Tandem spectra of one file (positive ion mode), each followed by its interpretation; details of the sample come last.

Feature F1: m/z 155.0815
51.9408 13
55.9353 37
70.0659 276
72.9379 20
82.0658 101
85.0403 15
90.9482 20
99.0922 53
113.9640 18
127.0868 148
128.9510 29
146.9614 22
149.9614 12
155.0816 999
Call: Small ions: 127.0868 C6H11N2O+, 99.0922 C5H11N2+. No confident formula. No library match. It comes off at 0.4 min.

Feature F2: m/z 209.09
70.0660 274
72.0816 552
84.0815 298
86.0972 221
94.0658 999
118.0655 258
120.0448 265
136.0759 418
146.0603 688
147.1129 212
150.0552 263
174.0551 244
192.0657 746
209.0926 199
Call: Small ions: 94.0658 C6H8N+. No confident formula. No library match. It comes off at 0.5 min.

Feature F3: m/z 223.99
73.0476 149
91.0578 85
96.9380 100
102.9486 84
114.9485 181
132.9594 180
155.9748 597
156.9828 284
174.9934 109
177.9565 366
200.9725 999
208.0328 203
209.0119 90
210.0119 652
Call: Reads as inorganic or metal-containing ion. (p = 0.80). It comes off at 0.2 min.

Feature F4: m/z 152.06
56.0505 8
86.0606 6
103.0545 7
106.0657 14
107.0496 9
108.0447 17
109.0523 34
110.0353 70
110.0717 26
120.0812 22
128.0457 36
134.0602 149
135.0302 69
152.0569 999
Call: Small ions: 108.0447 C6H6NO+, 107.0496 C7H7O+, 106.0657 C7H8N+. No confident formula. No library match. It comes off at 0.3 min.

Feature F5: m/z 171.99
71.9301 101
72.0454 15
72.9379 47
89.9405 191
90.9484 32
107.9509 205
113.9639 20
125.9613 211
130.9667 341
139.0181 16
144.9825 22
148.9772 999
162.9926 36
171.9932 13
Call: Reads as inorganic or metal-containing ion. (p = 0.80). It comes off at 0.2 min.

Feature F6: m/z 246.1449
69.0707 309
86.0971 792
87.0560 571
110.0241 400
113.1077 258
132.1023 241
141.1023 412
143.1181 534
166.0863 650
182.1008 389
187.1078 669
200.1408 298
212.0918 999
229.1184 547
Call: Small ions: 143.1181 C7H15N2O+, 141.1023 C7H13N2O+, 132.1023 C6H14NO2+, 113.1077 C6H13N2+, 110.0241 C5H4NO2+. No confident formula. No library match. It comes off at 0.6 min.

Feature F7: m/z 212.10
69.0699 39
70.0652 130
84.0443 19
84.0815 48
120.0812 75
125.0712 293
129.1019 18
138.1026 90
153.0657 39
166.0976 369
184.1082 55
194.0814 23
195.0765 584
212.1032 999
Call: Small ions: 70.0652 C4H8N+. Possible markers: 70.0652 (proline immonium). No confident formula. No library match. It comes off at 0.4 min.

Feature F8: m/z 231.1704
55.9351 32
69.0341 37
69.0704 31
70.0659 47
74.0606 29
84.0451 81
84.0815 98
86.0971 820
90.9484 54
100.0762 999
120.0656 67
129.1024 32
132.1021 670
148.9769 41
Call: Small ions: 132.1021 C6H14NO2+, 120.0656 C4H10NO3+, 100.0762 C5H10NO+. No confident formula. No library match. It comes off at 0.4 min.

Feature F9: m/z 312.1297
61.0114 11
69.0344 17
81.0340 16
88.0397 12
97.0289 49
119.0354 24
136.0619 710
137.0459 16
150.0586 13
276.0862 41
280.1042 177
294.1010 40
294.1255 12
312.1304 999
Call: Small ions: 136.0619 C5H6N5+, 97.0289 C5H5O2+. Possible markers: 136.0619 (protonated adenine). No confident formula. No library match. It comes off at 0.3 min.

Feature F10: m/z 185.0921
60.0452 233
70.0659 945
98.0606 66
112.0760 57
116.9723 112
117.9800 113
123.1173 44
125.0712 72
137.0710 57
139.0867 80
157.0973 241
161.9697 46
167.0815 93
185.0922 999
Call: Small ions: 167.0815 C8H11N2O2+, 157.0973 C7H13N2O2+, 139.0867 C7H11N2O+, 137.0710 C7H9N2O+, 125.0712 C6H9N2O+, 112.0760 C6H10NO+, 98.0606 C5H8NO+. No confident formula. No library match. It comes off at 0.4 min.

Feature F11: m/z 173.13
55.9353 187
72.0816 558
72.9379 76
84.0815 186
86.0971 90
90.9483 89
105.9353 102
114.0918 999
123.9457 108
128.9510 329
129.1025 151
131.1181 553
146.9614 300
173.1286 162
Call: Small ions: 131.1181 C6H15N2O+, 129.1025 C6H13N2O+, 114.0918 C6H12NO+. No confident formula. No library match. It comes off at 0.5 min.

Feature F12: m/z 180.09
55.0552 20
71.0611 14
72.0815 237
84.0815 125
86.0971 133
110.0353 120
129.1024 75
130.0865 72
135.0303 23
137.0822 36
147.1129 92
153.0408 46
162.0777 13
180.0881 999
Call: Small ions: 162.0777 C7H8N5+, 137.0822 C6H9N4+, 135.0303 C5H3N4O+, 129.1024 C6H13N2O+, 110.0353 C4H4N3O+. No confident formula. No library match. It comes off at 0.4 min.

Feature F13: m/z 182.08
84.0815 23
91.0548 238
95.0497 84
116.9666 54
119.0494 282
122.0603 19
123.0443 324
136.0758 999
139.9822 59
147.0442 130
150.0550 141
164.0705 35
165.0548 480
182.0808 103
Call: Small ions: 136.0758 C8H10NO+, 123.0443 C7H7O2+, 95.0497 C6H7O+, 91.0548 C7H7+. Possible markers: 136.0758 (tyrosine immonium), 91.0548 (benzyl or tropylium). No confident formula. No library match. It comes off at 0.4 min.

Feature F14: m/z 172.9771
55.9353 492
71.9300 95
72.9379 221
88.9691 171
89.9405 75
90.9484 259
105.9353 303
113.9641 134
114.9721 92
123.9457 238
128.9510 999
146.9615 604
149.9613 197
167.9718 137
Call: Reads as inorganic or metal-containing ion. (p = 0.80). It comes off at 0.2 min.

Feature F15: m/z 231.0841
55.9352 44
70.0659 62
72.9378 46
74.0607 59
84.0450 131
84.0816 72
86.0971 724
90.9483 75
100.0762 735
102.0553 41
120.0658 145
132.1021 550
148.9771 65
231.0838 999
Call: Small ions: 120.0658 C4H10NO3+, 102.0553 C4H8NO2+, 100.0762 C5H10NO+, 84.0450 C4H6NO+. Possible markers: 84.0450 (glutamate or glutamine fragment). No confident formula. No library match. It comes off at 0.3 min.

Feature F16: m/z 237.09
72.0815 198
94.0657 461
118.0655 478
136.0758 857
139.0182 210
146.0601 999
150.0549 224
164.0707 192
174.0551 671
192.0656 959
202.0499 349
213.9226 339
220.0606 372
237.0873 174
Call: Small ions: 118.0655 C8H8N+, 94.0657 C6H8N+. No confident formula. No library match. It comes off at 0.6 min.

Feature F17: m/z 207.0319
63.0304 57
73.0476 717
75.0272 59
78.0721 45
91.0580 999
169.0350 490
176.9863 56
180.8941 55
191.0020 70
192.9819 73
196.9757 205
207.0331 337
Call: Reads as metal adduct ion. (p = 0.89). It comes off at 0.2 min.

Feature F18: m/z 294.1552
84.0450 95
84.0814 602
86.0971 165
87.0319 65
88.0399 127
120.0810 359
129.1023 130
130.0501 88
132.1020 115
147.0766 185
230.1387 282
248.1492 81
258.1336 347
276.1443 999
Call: Small ions: 147.0766 C5H11N2O3+, 132.1020 C6H14NO2+, 130.0501 C5H8NO3+, 129.1023 C6H13N2O+, 88.0399 C3H6NO2+. No confident formula. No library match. It comes off at 0.5 min.

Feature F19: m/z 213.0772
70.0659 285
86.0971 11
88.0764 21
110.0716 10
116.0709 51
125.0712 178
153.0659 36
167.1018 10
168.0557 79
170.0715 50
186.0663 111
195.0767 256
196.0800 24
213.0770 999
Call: Small ions: 170.0715 C10H8N3+, 168.0557 C10H6N3+, 125.0712 C6H9N2O+. No confident formula. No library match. It comes off at 0.4 min.

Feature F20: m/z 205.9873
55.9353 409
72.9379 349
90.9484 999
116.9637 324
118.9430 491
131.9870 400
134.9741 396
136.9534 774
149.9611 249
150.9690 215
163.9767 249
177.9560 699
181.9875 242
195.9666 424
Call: Reads as inorganic or metal-containing ion. (p = 0.80). It comes off at 0.2 min.

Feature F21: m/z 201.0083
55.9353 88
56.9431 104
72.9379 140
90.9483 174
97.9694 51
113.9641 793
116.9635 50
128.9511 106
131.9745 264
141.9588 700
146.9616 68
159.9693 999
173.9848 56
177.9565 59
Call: Reads as inorganic or metal-containing ion. (p = 0.80). It comes off at 0.2 min.

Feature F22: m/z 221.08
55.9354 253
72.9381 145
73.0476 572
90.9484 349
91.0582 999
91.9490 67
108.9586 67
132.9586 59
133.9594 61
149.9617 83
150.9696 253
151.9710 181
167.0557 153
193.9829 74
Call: No confident formula. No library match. It comes off at 0.2 min.

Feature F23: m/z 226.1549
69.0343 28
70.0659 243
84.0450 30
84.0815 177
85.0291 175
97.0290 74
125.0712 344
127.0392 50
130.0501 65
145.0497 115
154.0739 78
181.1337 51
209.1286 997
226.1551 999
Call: Small ions: 125.0712 C6H9N2O+, 97.0290 C5H5O2+. No confident formula. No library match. It comes off at 0.3 min.

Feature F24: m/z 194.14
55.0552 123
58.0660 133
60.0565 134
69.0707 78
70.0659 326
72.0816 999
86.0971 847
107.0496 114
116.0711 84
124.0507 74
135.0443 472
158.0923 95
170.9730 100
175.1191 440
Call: No confident formula. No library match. It comes off at 0.5 min.

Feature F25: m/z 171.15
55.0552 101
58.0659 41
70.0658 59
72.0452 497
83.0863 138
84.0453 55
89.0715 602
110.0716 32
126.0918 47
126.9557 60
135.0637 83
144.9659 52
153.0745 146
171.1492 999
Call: Small ions: 126.0918 C7H12NO+, 89.0715 C3H9N2O+. No confident formula. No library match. It comes off at 0.2 min.

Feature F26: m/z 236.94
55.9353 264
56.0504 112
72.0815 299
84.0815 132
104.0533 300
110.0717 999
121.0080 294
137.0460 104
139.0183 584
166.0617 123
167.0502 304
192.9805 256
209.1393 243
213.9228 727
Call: No confident formula. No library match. It comes off at 0.2 min.

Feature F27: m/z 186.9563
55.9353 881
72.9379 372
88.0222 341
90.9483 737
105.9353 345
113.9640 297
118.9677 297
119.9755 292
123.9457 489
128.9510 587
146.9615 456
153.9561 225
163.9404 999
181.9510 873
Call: Reads as inorganic or metal-containing ion. (p = 0.80). It comes off at 0.2 min.

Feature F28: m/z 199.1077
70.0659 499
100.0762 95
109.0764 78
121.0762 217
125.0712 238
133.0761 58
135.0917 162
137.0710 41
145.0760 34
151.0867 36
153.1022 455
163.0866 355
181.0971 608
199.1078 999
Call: Small ions: 153.1022 C8H13N2O+, 151.0867 C8H11N2O+, 137.0710 C7H9N2O+, 135.0917 C8H11N2+, 133.0761 C8H9N2+, 125.0712 C6H9N2O+, 121.0762 C7H9N2+, 109.0764 C6H9N2+, 100.0762 C5H10NO+. No confident formula. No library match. It comes off at 0.6 min.

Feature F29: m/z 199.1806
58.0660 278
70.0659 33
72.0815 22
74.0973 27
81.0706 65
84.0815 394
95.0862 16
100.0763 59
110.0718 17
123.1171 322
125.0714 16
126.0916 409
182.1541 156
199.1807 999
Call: Small ions: 126.0916 C7H12NO+, 123.1171 C9H15+, 100.0763 C5H10NO+. No confident formula. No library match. It comes off at 0.4 min.

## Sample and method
Sample origin: Arthrinium phaeospermum
Acquired on: Q Exactive Plus
Preparation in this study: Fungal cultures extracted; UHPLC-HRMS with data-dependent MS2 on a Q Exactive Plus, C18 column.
Method: UHPLC-HRMS ddMS2 C18 Q Exactive Plus
Project: environmental fungi dataset 01
Repository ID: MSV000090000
